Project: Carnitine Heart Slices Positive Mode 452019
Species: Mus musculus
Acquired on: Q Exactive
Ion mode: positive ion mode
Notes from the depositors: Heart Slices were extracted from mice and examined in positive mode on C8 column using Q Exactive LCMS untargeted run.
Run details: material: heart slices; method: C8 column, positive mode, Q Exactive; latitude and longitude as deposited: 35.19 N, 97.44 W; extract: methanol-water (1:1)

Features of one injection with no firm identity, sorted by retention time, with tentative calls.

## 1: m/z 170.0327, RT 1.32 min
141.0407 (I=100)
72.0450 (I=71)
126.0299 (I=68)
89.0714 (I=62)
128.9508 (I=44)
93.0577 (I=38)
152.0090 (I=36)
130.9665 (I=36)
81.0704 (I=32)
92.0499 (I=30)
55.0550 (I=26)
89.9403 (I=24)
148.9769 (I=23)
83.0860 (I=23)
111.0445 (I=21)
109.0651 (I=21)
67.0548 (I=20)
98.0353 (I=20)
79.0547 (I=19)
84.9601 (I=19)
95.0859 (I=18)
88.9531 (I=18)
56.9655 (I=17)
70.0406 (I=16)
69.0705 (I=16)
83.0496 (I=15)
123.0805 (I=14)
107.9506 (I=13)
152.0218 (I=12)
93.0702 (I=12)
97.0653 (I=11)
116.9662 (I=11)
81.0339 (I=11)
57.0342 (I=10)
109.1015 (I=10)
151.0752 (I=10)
Ion formula probably C4H9KN3O2+. Another ion of the same compound would help confirm this.

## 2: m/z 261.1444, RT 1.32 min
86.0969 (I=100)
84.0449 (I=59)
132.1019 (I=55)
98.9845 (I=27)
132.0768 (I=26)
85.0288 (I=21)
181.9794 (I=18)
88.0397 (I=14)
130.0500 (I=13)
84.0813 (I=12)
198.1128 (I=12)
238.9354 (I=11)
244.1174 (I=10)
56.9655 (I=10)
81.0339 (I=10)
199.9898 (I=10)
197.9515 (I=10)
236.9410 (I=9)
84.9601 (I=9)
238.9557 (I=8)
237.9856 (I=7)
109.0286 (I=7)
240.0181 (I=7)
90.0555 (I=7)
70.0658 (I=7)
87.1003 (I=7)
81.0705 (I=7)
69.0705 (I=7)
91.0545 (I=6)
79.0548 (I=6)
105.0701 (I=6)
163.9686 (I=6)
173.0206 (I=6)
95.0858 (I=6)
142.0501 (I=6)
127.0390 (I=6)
C11H21N2O5+; most likely C11H20N2O5 as [M+H]+. No structure assigned. Likely class: Carboxylic acids and derivatives.
Candidates for C11H20N2O5 [M+H]+, with the chance of each: gamma-Glu-Ile, CCC(C)C(NC(=O)CCC(N)C(=O)O)C(=O)O (0.23); gamma-Glutamylleucine, CC(C)CC(NC(=O)CCC(N)C(=O)O)C(=O)O (0.19); Glu-Leu, CC(C)CC(NC(=O)C(N)CCC(=O)O)C(=O)O (0.03); none of these (0.55)
Fragment ions: 244.1174 = C11H18NO5+ loss of NH3; 198.1128 = C10H16NO3+ loss of CH5NO2; 142.0501 = C6H8NO3+; 132.1019 = C6H14NO2+; 130.0500 = C5H8NO3+; 127.0390 = C6H7O3+; 109.0286 = C6H5O2+; 105.0701 = C8H9+; 95.0858 = C7H11+; 91.0545 = C7H7+; 90.0555 = C3H8NO2+; 88.0397 = C3H6NO2+; 86.0969 = C5H12N+; 85.0288 = C4H5O2+; 84.0813 = C5H10N+; 84.0449 = C4H6NO+; 81.0705 = C6H9+; 81.0339 = C5H5O+; 79.0548 = C6H7+; 70.0658 = C4H8N+; 69.0705 = C5H9+

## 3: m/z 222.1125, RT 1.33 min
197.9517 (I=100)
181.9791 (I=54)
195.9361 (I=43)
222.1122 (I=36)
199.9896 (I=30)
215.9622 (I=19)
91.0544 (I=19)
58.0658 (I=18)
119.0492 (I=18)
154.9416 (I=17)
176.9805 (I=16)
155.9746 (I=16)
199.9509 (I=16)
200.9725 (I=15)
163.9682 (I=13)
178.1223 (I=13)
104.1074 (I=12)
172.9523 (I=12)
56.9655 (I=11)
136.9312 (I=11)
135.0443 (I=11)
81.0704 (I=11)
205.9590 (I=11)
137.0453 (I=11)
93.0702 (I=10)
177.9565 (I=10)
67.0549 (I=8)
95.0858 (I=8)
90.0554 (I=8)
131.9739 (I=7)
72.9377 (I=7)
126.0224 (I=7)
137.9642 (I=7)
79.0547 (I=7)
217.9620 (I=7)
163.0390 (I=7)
Composition C12H16NO3+; not identified further. This scan alone may not settle the call. Much of the strong signal is not assigned to this ion.

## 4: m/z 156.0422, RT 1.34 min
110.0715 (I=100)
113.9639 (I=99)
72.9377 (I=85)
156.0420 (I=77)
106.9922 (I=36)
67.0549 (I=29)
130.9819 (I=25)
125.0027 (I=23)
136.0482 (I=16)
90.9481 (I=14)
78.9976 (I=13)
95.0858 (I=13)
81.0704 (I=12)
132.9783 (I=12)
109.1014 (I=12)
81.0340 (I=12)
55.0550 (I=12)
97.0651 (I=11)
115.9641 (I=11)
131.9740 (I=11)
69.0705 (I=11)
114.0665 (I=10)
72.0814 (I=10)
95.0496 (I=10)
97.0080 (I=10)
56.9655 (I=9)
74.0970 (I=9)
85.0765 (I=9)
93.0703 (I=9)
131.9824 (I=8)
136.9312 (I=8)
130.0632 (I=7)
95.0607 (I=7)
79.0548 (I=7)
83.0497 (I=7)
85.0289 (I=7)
Fragments with one fitting formula: 95.0496 C6H7O+, 85.0289 C4H5O2+, 83.0497 C5H7O+, 81.0340 C5H5O+, 79.0548 C6H7+, 72.0814 C4H10N+.

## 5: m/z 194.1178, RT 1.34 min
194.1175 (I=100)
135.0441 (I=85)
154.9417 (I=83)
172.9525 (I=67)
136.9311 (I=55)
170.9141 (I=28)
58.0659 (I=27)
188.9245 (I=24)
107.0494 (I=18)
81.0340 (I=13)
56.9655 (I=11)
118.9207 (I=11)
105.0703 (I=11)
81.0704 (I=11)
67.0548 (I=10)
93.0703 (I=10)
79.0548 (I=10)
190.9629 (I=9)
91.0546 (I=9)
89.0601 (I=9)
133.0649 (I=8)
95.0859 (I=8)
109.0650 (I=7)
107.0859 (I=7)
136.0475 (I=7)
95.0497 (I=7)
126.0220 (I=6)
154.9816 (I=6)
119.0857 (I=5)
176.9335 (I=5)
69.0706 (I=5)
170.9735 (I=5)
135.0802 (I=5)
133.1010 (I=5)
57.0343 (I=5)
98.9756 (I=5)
C11H16NO2+; most likely C11H15NO2 as [M+H]+. No structure assigned.

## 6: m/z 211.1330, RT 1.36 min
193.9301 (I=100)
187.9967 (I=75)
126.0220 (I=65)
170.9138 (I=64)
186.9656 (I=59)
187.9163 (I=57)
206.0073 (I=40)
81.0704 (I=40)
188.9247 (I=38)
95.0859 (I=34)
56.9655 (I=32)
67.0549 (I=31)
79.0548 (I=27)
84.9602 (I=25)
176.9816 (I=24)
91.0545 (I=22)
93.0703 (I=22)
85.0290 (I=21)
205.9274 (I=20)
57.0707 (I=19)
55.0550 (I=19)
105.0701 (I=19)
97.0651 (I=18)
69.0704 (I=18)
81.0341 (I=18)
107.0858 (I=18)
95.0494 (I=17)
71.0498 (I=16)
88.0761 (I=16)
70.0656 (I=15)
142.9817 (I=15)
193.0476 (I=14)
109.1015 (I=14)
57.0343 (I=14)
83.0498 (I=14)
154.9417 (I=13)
Fragments with one fitting formula: 109.1015 C8H13+, 107.0858 C8H11+, 105.0701 C8H9+, 97.0651 C6H9O+, 95.0859 C7H11+, 95.0494 C6H7O+, 93.0703 C7H9+, 91.0545 C7H7+, 88.0761 C4H10NO+, 85.0290 C4H5O2+, 83.0498 C5H7O+, 81.0704 C6H9+, 81.0341 C5H5O+, 79.0548 C6H7+, 71.0498 C4H7O+, 69.0704 C5H9+, 67.0549 C5H7+, 57.0707 C4H9+, 57.0343 C3H5O+, 55.0550 C4H7+. Possible markers: 91.0545 (benzyl or tropylium).

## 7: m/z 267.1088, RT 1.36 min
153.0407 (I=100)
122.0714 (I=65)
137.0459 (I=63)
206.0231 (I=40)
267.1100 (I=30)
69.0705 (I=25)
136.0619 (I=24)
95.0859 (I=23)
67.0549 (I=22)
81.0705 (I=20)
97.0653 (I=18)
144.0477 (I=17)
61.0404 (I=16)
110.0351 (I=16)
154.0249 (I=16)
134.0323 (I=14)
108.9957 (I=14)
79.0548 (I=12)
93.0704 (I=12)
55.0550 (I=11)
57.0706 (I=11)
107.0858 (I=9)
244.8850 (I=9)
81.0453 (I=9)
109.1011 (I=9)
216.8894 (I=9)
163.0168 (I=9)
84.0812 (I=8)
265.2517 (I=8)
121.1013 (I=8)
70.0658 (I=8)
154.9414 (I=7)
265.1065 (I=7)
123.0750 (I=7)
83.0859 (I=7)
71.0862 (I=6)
C11H15N4O4+; most likely C11H14N4O4 as [M+H]+. No structure assigned.
Fragment ions: 267.1100 = precursor; 154.0249 = C5H4N3O3+; 153.0407 = C5H5N4O2+; 137.0459 = C5H5N4O+; 122.0714 = C6H8N3+; 121.1013 = C9H13+; 110.0351 = C4H4N3O+; 109.1011 = C8H13+; 107.0858 = C8H11+; 97.0653 = C6H9O+; 95.0859 = C7H11+; 93.0704 = C7H9+; 84.0812 = C5H10N+; 83.0859 = C6H11+; 81.0705 = C6H9+; 81.0453 = C4H5N2+; 79.0548 = C6H7+; 71.0862 = C5H11+; 70.0658 = C4H8N+; 69.0705 = C5H9+; 67.0549 = C5H7+; 57.0706 = C4H9+; 55.0550 = C4H7+

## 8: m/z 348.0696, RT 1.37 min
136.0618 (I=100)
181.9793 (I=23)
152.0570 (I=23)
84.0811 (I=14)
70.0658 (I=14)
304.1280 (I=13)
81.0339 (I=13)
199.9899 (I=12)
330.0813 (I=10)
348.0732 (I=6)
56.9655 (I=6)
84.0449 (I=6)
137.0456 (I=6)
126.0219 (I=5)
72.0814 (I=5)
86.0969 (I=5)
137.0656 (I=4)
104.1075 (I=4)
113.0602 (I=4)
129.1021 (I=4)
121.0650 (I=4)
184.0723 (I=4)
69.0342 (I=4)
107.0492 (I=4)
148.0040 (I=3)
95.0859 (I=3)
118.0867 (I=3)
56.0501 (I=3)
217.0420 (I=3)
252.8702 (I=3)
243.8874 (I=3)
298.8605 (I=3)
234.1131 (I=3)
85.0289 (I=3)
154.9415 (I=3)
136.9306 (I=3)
[M+H]+ of C10H14N5O7P; best candidate, uncertain: adenosine 5'-monophosphate, Nc1ncnc2c1ncn2C1OC(COP(=O)(O)O)C(O)C1O. Likely class: Purine nucleotides.
Candidates for C10H14N5O7P [M+H]+, with the chance of each: adenosine 5'-monophosphate, Nc1ncnc2c1ncn2C1OC(COP(=O)(O)O)C(O)C1O (0.61); 2'-Adenylic acid, Nc1ncnc2c1ncn2C1OC(CO)C(O)C1OP(=O)(O)O (0.06); 3'-AMP, Nc1ncnc2c1ncn2C1OC(CO)C(OP(=O)(O)O)C1O (0.05); none of these (0.28)
Fragment ions: 348.0732 = precursor; 152.0570 = C5H6N5O+; 136.0618 = C5H6N5+; 86.0969 = C5H12N+; 84.0811 = C5H10N+; 84.0449 = C4H6NO+; 81.0339 = C5H5O+; 72.0814 = C4H10N+; 70.0658 = C4H8N+

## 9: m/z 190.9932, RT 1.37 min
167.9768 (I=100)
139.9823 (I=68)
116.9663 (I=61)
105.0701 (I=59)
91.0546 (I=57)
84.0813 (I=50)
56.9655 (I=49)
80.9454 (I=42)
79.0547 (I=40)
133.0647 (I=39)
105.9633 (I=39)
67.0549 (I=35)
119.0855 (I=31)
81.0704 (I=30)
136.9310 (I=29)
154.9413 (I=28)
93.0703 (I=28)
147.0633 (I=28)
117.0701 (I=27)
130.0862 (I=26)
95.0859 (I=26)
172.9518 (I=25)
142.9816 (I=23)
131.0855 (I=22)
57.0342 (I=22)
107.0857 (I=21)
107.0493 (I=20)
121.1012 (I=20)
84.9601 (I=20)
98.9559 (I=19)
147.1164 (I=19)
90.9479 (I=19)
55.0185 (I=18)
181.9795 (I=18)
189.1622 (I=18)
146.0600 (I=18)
Reads as inorganic or metal-containing ion. This scan alone may not settle the call.

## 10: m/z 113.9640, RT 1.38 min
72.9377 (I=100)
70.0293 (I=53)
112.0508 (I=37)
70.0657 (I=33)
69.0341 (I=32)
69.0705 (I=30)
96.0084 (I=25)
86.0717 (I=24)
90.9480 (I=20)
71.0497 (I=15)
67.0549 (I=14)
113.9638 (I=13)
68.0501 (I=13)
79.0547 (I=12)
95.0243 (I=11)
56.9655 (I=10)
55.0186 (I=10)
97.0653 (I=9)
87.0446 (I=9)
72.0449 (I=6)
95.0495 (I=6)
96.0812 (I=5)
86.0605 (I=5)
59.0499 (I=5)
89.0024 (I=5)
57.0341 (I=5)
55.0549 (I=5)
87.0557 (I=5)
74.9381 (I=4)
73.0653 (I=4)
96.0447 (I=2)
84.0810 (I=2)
No annotation.

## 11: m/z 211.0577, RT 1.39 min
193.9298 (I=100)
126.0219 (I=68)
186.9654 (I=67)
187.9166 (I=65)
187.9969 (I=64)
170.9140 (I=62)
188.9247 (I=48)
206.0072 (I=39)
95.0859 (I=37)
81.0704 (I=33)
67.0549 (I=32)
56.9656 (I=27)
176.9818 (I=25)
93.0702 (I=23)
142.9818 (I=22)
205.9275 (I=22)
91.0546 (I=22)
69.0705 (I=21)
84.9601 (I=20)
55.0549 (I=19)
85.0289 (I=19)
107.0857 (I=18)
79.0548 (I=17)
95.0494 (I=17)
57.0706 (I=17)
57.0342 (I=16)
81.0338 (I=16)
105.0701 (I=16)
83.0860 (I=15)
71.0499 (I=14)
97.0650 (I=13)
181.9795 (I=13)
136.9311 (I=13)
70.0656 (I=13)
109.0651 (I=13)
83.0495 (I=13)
Fragments with one fitting formula: 109.0651 C7H9O+, 97.0650 C6H9O+, 95.0494 C6H7O+, 85.0289 C4H5O2+, 83.0860 C6H11+, 83.0495 C5H7O+, 81.0704 C6H9+, 81.0338 C5H5O+, 79.0548 C6H7+, 71.0499 C4H7O+, 69.0705 C5H9+, 67.0549 C5H7+, 57.0706 C4H9+, 57.0342 C3H5O+, 55.0549 C4H7+.

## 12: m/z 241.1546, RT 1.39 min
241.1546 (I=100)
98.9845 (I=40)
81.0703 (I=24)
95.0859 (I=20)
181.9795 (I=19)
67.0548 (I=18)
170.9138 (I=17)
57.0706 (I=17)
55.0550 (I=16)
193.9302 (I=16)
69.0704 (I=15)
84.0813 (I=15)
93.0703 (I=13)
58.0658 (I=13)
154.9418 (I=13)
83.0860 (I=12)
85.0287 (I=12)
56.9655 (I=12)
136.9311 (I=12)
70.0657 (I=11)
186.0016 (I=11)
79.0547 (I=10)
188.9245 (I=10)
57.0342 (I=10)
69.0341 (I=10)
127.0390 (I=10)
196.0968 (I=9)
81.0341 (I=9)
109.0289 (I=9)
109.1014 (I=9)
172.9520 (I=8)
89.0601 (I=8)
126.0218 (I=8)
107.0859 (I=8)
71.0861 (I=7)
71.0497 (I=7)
Ion formula probably C12H21N2O3+. The call may need more than this one scan.
Fragment ions: 241.1546 = precursor; 196.0968 = C10H14NO3+ loss of C2H7N; 127.0390 = C6H7O3+; 109.1014 = C8H13+; 109.0289 = C6H5O2+; 107.0859 = C8H11+; 95.0859 = C7H11+; 93.0703 = C7H9+; 85.0287 = C4H5O2+; 84.0813 = C5H10N+; 83.0860 = C6H11+; 81.0703 = C6H9+; 81.0341 = C5H5O+; 79.0547 = C6H7+; 71.0861 = C5H11+; 71.0497 = C4H7O+; 70.0657 = C4H8N+; 69.0704 = C5H9+; 69.0341 = C4H5O+; 67.0548 = C5H7+; 58.0658 = C3H8N+; 57.0706 = C4H9+; 57.0342 = C3H5O+; 55.0550 = C4H7+

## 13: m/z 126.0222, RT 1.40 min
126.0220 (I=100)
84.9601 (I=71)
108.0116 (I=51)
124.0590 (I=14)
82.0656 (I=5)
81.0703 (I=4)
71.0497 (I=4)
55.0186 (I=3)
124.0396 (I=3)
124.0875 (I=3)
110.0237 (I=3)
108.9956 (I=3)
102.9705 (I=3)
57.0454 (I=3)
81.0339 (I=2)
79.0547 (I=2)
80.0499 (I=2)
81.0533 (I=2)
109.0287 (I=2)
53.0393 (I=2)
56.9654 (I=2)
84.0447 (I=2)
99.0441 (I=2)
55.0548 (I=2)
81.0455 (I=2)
Composition C2H8NO3S+; not identified further.

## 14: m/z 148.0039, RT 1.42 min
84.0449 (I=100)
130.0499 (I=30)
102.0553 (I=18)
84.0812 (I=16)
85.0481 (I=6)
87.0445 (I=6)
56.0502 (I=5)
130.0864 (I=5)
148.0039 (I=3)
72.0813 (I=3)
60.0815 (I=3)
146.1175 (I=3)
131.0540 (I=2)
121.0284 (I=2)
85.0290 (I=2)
Ion formula probably C2H7NNaO3S+. The call may need more than this one scan. Much of the strong signal is not assigned to this ion.

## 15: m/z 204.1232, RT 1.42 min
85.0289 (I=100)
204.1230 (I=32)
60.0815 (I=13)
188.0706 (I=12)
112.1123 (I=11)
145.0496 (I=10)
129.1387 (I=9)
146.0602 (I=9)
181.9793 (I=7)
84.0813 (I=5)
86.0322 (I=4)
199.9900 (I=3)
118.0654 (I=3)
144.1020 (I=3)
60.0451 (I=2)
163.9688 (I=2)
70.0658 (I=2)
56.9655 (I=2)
Ion formula probably C9H18NO4+.
Fragment ions: 204.1230 = precursor; 145.0496 = C6H9O4+ loss of C3H9N; 112.1123 = C7H14N+ loss of C2H4O4; 85.0289 = C4H5O2+; 84.0813 = C5H10N+; 60.0815 = C3H10N+

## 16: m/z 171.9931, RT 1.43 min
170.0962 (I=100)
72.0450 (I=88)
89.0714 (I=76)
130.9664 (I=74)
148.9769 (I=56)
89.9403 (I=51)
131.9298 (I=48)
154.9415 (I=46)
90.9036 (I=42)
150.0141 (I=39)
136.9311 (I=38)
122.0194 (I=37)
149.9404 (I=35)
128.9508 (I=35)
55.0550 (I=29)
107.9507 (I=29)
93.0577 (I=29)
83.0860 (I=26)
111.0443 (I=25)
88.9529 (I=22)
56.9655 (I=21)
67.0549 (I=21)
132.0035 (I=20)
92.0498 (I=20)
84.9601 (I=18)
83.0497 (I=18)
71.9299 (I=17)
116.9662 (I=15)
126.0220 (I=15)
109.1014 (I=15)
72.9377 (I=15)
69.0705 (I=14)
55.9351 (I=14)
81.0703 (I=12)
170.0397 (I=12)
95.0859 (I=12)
Reads as inorganic or metal-containing ion. This scan alone may not settle the call.
